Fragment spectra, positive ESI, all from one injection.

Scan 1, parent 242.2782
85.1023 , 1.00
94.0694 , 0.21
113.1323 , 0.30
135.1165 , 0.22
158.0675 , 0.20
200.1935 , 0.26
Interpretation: No confident match or formula. tR 9.1 min.

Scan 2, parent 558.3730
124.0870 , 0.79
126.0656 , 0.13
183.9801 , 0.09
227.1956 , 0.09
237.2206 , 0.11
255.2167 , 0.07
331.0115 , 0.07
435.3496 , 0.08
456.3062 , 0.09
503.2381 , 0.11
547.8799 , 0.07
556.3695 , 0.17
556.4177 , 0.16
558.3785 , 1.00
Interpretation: By mass alone: 124.0870 C6H10N3+. tR 9.1 min.

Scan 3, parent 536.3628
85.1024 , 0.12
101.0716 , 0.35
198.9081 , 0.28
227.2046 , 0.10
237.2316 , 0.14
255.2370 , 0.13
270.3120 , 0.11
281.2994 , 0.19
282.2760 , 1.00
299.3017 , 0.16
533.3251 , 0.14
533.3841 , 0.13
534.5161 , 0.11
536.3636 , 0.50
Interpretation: By mass alone: 101.0716 C4H9N2O+, 85.1024 C6H13+. tR 9.1 min.

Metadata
Species: Homo sapiens
MS platform: maXis impact HD
Study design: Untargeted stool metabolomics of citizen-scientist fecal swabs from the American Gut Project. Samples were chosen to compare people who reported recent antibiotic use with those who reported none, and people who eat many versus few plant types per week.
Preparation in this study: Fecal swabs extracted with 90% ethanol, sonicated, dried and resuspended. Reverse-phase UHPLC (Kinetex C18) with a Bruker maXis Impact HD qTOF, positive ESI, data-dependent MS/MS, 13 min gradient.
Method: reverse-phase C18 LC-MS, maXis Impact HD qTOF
Extract: 90% ethanol-water
Material: stool (fecal swab)
Project: American Gut Phase 1 - Metabolomics
